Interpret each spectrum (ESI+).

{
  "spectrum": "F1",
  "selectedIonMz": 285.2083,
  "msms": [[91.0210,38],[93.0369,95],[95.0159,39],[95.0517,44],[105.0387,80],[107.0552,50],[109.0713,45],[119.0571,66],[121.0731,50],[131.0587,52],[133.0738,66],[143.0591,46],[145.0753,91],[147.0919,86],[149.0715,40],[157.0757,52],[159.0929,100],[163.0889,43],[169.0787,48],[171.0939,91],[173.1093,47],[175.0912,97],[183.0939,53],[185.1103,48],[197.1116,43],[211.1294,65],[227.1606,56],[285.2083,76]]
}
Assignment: Small ions: 147.0919 C9H11N2+. Eluted at 469 s.

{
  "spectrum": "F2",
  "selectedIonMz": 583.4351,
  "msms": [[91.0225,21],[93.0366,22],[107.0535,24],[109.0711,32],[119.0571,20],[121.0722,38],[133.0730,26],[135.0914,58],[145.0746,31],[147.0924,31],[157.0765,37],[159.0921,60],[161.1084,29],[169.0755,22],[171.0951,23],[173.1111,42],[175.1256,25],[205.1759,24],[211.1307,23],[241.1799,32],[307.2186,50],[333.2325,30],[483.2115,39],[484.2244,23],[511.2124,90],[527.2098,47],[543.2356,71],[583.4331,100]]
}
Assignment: Small ions: 135.0914 C8H11N2+. Eluted at 467 s.

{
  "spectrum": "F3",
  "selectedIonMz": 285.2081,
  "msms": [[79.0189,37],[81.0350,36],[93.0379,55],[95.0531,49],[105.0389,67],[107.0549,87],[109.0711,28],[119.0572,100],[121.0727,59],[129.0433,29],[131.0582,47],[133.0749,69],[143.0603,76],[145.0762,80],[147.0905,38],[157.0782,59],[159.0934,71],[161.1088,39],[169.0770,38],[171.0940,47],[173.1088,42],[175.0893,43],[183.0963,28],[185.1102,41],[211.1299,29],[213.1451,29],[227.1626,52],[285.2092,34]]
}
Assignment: Small ions: 145.0762 C9H9N2+, 143.0603 C9H7N2+. Eluted at 458 s.

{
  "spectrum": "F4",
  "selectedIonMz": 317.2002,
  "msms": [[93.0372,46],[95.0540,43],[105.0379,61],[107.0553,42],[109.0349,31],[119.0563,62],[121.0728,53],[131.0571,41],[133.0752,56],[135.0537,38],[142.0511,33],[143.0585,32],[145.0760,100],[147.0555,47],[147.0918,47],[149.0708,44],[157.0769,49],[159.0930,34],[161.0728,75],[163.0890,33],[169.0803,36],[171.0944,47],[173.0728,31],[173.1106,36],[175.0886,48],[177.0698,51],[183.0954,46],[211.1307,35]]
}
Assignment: Small ions: 147.0918 C9H11N2+, 145.0760 C9H9N2+. Eluted at 458 s.

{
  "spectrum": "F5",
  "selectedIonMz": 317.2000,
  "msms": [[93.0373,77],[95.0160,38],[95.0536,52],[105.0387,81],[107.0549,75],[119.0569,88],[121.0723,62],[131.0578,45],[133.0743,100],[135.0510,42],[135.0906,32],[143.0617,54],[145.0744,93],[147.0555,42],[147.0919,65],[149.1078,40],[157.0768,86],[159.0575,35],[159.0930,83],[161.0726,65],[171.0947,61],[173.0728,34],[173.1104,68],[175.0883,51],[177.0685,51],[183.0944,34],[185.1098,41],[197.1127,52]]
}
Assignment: Small ions: 149.1078 C9H13N2+, 147.0919 C9H11N2+. Eluted at 469 s.

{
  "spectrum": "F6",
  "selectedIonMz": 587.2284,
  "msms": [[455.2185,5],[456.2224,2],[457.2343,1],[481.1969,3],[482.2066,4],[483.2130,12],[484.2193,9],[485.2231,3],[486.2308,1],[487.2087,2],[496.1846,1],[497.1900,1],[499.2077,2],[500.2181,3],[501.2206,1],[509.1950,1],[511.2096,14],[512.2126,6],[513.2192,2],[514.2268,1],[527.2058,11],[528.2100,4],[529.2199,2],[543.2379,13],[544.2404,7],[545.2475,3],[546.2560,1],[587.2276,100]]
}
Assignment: Mass differences fit CO2 to 543.2379, C2H4O2 to 527.2058. Ranked ion formulas (unconfirmed): C26H39N2O11S+ 0.12. Eluted at 457 s.

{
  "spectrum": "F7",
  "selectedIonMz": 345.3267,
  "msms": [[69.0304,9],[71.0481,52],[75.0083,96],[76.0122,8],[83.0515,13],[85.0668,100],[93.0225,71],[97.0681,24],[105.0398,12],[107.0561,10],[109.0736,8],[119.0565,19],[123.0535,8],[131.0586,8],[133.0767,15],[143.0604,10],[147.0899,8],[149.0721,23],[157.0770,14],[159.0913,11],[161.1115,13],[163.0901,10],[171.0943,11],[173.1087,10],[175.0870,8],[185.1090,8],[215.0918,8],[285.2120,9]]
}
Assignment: Small ions: 143.0604 C9H7N2+. Eluted at 448 s.

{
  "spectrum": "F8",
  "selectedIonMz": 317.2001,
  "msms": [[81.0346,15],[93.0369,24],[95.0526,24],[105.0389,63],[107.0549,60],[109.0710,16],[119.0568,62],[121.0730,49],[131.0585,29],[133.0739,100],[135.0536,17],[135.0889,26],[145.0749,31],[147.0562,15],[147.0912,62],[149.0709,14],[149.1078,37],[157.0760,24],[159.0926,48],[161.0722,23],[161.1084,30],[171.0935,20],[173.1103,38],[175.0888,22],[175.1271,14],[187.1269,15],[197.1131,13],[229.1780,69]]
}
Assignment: Small ions: 149.1078 C9H13N2+, 147.0912 C9H11N2+. Eluted at 468 s.

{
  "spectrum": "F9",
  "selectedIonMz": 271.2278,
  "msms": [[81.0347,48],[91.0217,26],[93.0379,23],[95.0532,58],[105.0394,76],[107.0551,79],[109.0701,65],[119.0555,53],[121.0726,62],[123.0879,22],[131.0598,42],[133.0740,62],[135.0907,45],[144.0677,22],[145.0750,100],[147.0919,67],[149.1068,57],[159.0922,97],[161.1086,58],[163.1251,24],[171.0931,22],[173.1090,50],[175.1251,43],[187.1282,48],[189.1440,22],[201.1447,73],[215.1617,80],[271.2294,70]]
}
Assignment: Not annotated. Eluted at 459 s.

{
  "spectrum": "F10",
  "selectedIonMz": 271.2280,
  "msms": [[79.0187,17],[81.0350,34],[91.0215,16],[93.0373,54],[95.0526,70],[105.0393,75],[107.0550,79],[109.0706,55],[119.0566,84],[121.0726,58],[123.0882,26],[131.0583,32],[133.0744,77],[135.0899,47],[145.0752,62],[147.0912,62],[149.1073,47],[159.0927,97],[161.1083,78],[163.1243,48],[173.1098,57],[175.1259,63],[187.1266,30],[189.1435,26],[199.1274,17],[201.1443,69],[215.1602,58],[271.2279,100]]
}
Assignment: No confident match or formula. Eluted at 456 s.

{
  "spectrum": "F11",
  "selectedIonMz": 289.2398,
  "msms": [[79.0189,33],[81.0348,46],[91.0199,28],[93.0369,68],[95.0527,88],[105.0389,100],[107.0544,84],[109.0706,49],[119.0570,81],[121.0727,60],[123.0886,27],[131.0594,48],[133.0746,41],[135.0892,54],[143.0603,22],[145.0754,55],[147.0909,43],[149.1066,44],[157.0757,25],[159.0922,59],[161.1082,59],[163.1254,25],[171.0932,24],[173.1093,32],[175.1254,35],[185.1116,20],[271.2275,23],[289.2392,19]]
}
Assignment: No confident match or formula. Eluted at 457 s.

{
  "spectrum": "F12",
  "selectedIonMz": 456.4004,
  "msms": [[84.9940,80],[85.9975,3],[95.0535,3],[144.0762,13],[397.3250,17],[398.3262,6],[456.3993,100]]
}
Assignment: Mass differences fit C3H9N to 397.3250. Small ions: 144.0762 C5H10N3O2+. Eluted at 453 s.

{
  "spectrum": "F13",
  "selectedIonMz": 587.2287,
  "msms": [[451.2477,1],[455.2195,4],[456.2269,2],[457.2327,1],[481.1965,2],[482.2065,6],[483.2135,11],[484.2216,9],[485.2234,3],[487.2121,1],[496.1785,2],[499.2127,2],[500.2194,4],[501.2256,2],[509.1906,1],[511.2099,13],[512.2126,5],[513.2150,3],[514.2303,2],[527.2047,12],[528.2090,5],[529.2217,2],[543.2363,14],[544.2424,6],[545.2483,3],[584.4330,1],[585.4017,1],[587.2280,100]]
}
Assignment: Mass differences fit CO2 to 543.2363. Eluted at 462 s.

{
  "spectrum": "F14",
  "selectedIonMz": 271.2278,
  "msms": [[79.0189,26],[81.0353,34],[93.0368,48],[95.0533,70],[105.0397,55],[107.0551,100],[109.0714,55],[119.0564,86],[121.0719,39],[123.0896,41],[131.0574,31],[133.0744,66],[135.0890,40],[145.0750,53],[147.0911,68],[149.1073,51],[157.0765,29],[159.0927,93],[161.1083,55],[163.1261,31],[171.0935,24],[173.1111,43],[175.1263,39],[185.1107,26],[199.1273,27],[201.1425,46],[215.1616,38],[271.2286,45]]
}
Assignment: Not annotated. Eluted at 457 s.

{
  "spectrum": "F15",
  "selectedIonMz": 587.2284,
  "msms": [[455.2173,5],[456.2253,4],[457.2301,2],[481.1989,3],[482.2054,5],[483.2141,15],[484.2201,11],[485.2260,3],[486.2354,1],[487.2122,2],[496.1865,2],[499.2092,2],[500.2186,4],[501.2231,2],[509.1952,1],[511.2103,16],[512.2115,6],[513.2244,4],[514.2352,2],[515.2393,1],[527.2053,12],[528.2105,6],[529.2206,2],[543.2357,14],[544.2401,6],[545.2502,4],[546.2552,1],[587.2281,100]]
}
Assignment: Mass differences fit C2H4O2 to 527.2053. Ranked ion formulas (unconfirmed): C26H39N2O11S+ 0.35. Eluted at 459 s.

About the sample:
Species: Sarcophyton glaucum
Acquired on: maXis
This injection: method: C18 reverse phase, ESI positive, maXis; extract: dichloromethane-methanol (1:1); latitude and longitude as deposited: 7.54 N, 134.47 E; material: soft coral tissue, dried; genotype: clade D
Study: Sarcophyton coral samples from Palau
